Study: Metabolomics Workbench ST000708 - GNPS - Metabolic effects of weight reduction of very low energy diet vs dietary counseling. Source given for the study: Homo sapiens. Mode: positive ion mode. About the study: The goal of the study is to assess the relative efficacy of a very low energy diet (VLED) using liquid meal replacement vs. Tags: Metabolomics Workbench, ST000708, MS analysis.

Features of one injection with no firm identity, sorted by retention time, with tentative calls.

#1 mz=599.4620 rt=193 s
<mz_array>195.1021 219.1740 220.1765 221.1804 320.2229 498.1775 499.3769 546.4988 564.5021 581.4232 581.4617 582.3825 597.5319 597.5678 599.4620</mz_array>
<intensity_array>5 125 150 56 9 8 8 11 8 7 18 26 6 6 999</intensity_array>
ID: Ion formula probably C36H64NaO5+. Another ion of the same compound would help confirm this.

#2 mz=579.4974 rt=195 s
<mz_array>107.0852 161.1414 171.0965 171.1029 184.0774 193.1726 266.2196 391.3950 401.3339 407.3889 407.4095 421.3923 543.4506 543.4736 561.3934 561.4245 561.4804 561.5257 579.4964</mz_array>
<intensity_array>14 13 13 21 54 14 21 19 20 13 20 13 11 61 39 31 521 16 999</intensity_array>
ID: Ion formula probably C36H67O5+. A better scan would help confirm this.

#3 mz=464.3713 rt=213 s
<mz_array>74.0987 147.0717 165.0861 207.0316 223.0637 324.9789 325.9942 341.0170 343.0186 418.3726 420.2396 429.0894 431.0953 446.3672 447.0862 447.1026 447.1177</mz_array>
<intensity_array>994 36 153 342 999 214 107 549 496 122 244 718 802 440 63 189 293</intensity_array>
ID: Ion formula probably C28H50NO4+. A better scan would help confirm this.

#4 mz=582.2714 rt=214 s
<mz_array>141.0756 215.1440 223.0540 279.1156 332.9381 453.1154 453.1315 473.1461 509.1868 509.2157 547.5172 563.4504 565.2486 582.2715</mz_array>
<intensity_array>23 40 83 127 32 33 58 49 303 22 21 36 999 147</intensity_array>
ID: Ion formula probably C29H46NO7P2+. Confidence 0.59.
Assigned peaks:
- 582.2715: C29H46NO7P2+ precursor
- 565.2486: C29H43O7P2+
- 509.1868: C25H35O7P2+
- 215.1440: C15H19O+

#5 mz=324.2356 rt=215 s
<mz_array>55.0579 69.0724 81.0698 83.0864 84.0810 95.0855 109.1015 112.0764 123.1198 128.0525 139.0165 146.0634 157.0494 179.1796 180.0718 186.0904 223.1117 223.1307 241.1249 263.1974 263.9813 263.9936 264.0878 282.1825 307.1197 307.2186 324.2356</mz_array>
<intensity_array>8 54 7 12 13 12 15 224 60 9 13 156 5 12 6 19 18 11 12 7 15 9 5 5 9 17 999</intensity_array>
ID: Tentative formulas, best first: C19H34NOS+ 0.51. The first would be C19H33NOS as [M+H]+. If C19H34NOS+: fragments: 179.1796 C13H23+, 146.0634 C6H12NOS+, 112.0764 C6H10NO+, 109.1015 C8H13+, 95.0855 C7H11+, 84.0810 C5H10N+, 83.0864 C6H11+. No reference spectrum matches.

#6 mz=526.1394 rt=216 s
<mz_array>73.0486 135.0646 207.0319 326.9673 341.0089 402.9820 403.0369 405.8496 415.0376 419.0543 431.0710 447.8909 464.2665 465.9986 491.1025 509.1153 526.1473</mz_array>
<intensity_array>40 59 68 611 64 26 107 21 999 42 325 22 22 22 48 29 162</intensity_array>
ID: Reads as siloxane background ion. Confidence 0.95.

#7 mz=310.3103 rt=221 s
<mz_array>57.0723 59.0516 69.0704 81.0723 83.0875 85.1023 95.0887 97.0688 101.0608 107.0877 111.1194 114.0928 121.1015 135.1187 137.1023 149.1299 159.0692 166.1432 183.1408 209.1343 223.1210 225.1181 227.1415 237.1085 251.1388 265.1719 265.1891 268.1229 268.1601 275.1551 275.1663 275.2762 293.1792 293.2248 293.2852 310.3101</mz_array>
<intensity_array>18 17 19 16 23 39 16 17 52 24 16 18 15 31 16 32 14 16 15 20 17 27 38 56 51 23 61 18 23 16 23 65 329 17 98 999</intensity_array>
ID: Ion formula probably C20H40NO+.

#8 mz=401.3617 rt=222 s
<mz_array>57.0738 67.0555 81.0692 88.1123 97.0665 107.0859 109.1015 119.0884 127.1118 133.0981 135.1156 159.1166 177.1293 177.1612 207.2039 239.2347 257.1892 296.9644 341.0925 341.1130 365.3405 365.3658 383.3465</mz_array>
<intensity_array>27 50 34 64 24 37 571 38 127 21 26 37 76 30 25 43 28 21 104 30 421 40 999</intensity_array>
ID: Neutral losses: 2 H2O to 365.3405. Low-mass fragments fit 109.1015 C8H13+, 88.1123 C5H14N+. No confident formula. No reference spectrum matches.

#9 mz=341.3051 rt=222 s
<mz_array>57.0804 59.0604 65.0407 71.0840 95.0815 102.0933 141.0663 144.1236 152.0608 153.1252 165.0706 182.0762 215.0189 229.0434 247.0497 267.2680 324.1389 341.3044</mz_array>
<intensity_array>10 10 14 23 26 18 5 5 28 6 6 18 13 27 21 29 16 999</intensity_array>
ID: Composition C21H41O3+; not identified further.

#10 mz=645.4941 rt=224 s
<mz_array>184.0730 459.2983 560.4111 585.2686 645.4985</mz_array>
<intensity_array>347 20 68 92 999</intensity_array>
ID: Ion C35H70N2O6P+, likely [M+H]+ of C35H69N2O6P; structure open. Confidence 0.82.
Assigned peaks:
- 645.4985: C35H70N2O6P+ precursor
- 459.2983: C23H44N2O5P+
- 184.0730: C5H15NO4P+

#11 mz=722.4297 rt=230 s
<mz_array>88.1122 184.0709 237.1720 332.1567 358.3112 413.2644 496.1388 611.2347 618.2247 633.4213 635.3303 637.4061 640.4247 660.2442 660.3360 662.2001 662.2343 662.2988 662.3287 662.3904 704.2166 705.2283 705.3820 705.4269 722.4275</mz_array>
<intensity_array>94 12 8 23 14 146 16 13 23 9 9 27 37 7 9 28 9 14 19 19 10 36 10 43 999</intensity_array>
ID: Low-mass fragments fit 88.1122 C5H14N+. Tentative formulas, best first: C35H64NO14+ 0.13. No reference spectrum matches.

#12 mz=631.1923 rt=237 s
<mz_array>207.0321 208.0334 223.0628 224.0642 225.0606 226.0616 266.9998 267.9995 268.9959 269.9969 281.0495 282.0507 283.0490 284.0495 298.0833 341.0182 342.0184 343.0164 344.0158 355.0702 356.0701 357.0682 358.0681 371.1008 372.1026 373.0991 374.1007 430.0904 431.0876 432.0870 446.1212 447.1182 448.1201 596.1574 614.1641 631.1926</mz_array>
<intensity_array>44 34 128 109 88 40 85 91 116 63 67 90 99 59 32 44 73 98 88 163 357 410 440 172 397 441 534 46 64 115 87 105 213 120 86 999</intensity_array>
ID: Neutral losses: NH3 to 614.1641, H2O + NH3 to 596.1574. No confident formula. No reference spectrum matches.

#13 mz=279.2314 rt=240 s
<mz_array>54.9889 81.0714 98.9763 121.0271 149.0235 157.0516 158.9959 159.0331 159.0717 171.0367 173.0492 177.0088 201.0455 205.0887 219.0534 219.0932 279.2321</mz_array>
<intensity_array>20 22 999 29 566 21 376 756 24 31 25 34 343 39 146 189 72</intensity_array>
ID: Ion formula probably C18H31O2+. The call may need more than this one scan. Much of the strong signal is not assigned to this ion.

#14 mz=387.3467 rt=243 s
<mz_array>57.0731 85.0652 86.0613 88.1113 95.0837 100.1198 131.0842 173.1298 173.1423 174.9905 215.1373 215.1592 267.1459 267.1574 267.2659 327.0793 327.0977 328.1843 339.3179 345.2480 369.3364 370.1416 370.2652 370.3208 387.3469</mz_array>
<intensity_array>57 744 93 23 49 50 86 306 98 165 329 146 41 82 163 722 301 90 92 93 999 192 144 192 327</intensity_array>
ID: Composition C23H47O4+; not identified further. A better scan would help confirm this.

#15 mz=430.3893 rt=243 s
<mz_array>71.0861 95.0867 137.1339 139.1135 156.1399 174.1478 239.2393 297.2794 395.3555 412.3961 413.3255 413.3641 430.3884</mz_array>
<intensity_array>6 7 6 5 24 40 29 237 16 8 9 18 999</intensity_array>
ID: Tentative formulas, best first: C25H52NO4+ 0.77. If C25H52NO4+: fragments: 413.3641 C25H49O4+, 297.2794 C19H37O2+. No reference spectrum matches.

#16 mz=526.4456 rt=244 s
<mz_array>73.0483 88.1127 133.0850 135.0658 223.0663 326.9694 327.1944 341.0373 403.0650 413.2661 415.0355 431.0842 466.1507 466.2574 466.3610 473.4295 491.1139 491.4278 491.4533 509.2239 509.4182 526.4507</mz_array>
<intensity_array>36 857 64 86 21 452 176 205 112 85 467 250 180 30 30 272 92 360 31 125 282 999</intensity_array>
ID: Neutral losses: NH3 to 509.4182. Low-mass fragments fit 88.1127 C5H14N+. No confident formula. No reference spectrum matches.
